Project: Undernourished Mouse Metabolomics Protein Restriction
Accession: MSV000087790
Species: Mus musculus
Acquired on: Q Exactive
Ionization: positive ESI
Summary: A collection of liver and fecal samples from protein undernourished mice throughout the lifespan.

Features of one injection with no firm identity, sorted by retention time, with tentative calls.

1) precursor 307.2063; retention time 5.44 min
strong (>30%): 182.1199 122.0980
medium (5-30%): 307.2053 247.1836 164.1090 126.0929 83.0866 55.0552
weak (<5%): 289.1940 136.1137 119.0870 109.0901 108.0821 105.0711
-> Neutral losses: C2H4O2 to 247.1836. Fragments with one fitting formula: 122.0980 C8H12N+, 83.0866 C6H11+, 55.0552 C4H7+. Formula: undetermined. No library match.

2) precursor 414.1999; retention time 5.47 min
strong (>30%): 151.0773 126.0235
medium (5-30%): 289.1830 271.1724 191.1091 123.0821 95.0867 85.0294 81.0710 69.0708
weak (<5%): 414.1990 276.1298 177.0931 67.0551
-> Ion formula probably C20H32NO6S+. A better scan would help confirm this. Estimated probability 0.66.
Candidates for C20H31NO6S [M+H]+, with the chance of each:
- Cc1c(O)cc2c(c1C)OC(C)(CCCC(C)C(=O)NCCS(=O)(=O)O)CC2 (in silico) (0.14)
- something else (0.86)
Fragment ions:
- 67.0551 C5H7+
- 69.0708 C5H9+
- 81.0710 C6H9+
- 85.0294 C4H5O2+
- 95.0867 C7H11+
- 123.0821 C8H11O+
- 126.0235 C2H8NO3S+
- 276.1298 C12H22NO4S+ loss of C8H10O2
- 414.1990 C20H32NO6S+ precursor

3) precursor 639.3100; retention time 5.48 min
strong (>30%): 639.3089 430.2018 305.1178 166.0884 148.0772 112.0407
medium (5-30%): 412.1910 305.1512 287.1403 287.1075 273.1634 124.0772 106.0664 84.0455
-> Fragments with one fitting formula: 112.0407 C5H6NO2+, 84.0455 C4H6NO+. Ranked ion formulas (unconfirmed): C38H43N2O7+, score 0.16. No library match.

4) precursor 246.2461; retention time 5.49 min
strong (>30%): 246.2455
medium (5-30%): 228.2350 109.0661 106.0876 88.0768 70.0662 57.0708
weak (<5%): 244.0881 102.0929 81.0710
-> Ion formula probably C14H32NO2+. A better scan would help confirm this. Estimated probability 0.57.
Fragment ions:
- 57.0708 C4H9+ loss of C10H23NO2
- 81.0710 C6H9+ loss of C8H23NO2
- 228.2350 C14H30NO+ loss of H2O
- 246.2455 C14H32NO2+ precursor

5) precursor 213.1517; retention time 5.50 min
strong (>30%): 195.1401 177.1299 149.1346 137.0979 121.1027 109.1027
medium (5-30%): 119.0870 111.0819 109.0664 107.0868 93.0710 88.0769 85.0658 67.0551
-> Likely formula C12H20O3 ([M+H]+, ion C12H21O3+). A better scan would help confirm this. Estimated probability 0.77.
Fragment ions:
- 67.0551 C5H7+ loss of C7H14O3
- 85.0658 C5H9O+ loss of C7H12O2
- 93.0710 C7H9+ loss of C5H12O3
- 107.0868 C8H11+ loss of C4H10O3
- 109.0664 C7H9O+ loss of C5H12O2
- 109.1027 C8H13+ loss of C4H8O3
- 111.0819 C7H11O+ loss of C5H10O2
- 119.0870 C9H11+ loss of C3H10O3
- 121.1027 C9H13+ loss of C3H8O3
- 137.0979 C9H13O+ loss of C3H8O2
- 149.1346 C11H17+ loss of CH2O2 + H2O
- 195.1401 C12H19O2+ loss of H2O

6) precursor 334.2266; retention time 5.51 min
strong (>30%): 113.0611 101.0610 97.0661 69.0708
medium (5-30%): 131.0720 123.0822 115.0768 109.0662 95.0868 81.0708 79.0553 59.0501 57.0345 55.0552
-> Likely formula C16H28O6 ([M+NH4]+, ion C16H32NO6+). Estimated probability 0.87.
Fragment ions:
- 55.0552 C4H7+
- 57.0345 C3H5O+
- 59.0501 C3H7O+
- 69.0708 C5H9+
- 79.0553 C6H7+
- 81.0708 C6H9+
- 95.0868 C7H11+
- 97.0661 C6H9O+
- 101.0610 C5H9O2+
- 109.0662 C7H9O+
- 113.0611 C6H9O2+
- 115.0768 C6H11O2+
- 123.0822 C8H11O+
- 131.0720 C6H11O3+

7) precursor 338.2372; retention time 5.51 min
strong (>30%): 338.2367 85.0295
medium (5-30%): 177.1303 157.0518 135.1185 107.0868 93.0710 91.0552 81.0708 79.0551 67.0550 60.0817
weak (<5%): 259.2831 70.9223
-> Tentatively the lipid CAR 12:3 (C19H31NO4, [M+H]+). A better scan would help confirm this. Estimated probability 0.52.
Fragment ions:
- 60.0817 C3H10N+
- 67.0550 C5H7+
- 79.0551 C6H7+
- 81.0708 C6H9+
- 85.0295 C4H5O2+
- 91.0552 C7H7+
- 93.0710 C7H9+
- 107.0868 C8H11+
- 135.1185 C10H15+
- 338.2367 C19H32NO4+ precursor

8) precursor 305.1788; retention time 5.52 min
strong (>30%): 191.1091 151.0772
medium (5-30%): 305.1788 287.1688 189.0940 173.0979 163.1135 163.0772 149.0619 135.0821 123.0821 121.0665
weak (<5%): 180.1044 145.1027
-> Ion formula probably C18H25O4+. Estimated probability 0.67.
Fragment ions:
- 121.0665 C8H9O+ loss of C10H16O3
- 123.0821 C8H11O+ loss of C10H14O3
- 135.0821 C9H11O+ loss of C9H14O3
- 151.0772 C9H11O2+ loss of C9H14O2
- 163.0772 C10H11O2+ loss of C8H14O2
- 163.1135 C11H15O+ loss of C7H10O3
- 173.0979 C12H13O+ loss of C6H12O3
- 191.1091 C12H15O2+ loss of C6H10O2

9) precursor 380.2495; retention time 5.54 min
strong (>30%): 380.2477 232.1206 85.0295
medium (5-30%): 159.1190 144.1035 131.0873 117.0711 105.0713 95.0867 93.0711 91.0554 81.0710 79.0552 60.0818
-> Likely formula C21H33NO5 ([M+H]+, ion C21H34NO5+). Likely class: Fatty Acyls. Estimated probability 0.83.
Fragment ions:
- 60.0818 C3H10N+
- 79.0552 C6H7+
- 81.0710 C6H9+
- 85.0295 C4H5O2+
- 91.0554 C7H7+
- 93.0711 C7H9+
- 95.0867 C7H11+
- 105.0713 C8H9+
- 117.0711 C9H9+
- 131.0873 C10H11+
- 144.1035 C7H14NO2+
- 232.1206 C10H18NO5+ loss of C11H16
- 380.2477 C21H34NO5+ precursor

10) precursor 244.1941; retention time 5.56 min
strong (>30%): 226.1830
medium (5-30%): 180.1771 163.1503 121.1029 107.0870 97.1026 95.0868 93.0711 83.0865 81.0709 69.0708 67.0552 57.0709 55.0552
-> Ion formula probably C13H26NO3+. Another ion of the same compound would help confirm this. Estimated probability 0.84.
Fragment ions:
- 55.0552 C4H7+ loss of C9H19NO3
- 57.0709 C4H9+ loss of C9H17NO3
- 67.0552 C5H7+ loss of C8H19NO3
- 69.0708 C5H9+ loss of C8H17NO3
- 81.0709 C6H9+ loss of C7H17NO3
- 83.0865 C6H11+ loss of C7H15NO3
- 93.0711 C7H9+ loss of C6H17NO3
- 95.0868 C7H11+ loss of C6H15NO3
- 97.1026 C7H13+ loss of C6H13NO3
- 107.0870 C8H11+ loss of C5H15NO3
- 121.1029 C9H13+ loss of C4H13NO3
- 226.1830 C13H24NO2+ loss of H2O

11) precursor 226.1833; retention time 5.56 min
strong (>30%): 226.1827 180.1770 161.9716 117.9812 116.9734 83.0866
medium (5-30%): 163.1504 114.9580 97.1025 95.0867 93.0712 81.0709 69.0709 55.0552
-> Ion formula probably C13H24NO2+. Estimated probability 0.81.
Candidates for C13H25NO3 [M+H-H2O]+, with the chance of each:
- 13-amino-13-oxotridecanoic acid, NC(=O)CCCCCCCCCCCC(=O)O (in silico) (0.11)
- something else (0.89)
Fragment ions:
- 55.0552 C4H7+ loss of C9H17NO2
- 69.0709 C5H9+ loss of C8H15NO2
- 81.0709 C6H9+ loss of C7H15NO2
- 83.0866 C6H11+ loss of C7H13NO2
- 93.0712 C7H9+ loss of C6H15NO2
- 95.0867 C7H11+ loss of C6H13NO2
- 97.1025 C7H13+ loss of C6H11NO2
- 180.1770 C12H22N+ loss of CH2O2
- 226.1827 C13H24NO2+ precursor

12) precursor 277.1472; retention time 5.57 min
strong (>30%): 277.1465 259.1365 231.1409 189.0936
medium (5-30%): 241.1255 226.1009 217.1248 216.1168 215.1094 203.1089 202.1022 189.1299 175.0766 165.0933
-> Ion formula probably C16H21O4+. A better scan would help confirm this. Estimated probability 0.78.
Candidates, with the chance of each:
- CC1=C(C)C(=O)C(CCC2(C)CCC(=O)O2)=C(C)C1=O as [M+H]+ (0.08)
- CC(=CCC1=C(C)C(=O)C(C)=C(C)C1=O)CCC(=O)O as [M+H]+ (0.05)
- Tocopheronic acid, CC1=C(C)C(=O)C(CCC(C)(O)CCC(=O)O)=C(C)C1=O as [M+H-H2O]+ (0.05)
- something else (0.82)
Fragment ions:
- 175.0766 C11H11O2+ loss of C5H10O2
- 203.1089 C13H15O2+ loss of C3H6O2
- 215.1094 C14H15O2+ loss of C2H6O2
- 217.1248 C14H17O2+ loss of C2H4O2
- 231.1409 C15H19O2+ loss of CH2O2
- 277.1465 C16H21O4+ precursor

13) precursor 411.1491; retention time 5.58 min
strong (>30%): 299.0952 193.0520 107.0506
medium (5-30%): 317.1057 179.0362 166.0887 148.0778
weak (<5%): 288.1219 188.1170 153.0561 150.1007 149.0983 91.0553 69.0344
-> Ranked ion formulas (unconfirmed): C21H23N4O3S+, score 0.23. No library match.

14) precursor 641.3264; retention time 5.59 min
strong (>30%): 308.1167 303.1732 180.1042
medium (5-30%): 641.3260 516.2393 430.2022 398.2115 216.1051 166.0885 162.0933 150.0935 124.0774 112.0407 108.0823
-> Fragments with one fitting formula: 112.0407 C5H6NO2+, 108.0823 C7H10N+. Formula: undetermined. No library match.

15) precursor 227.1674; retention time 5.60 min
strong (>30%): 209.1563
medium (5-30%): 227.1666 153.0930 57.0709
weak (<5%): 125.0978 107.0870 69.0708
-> Likely formula C13H22O3 ([M+H]+, ion C13H23O3+). A better scan would help confirm this. Estimated probability 0.84.
Fragment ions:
- 57.0709 C4H9+ loss of C9H14O3
- 125.0978 C8H13O+ loss of C5H10O2
- 153.0930 C9H13O2+ loss of C4H10O
- 209.1563 C13H21O2+ loss of H2O
- 227.1666 C13H23O3+ precursor
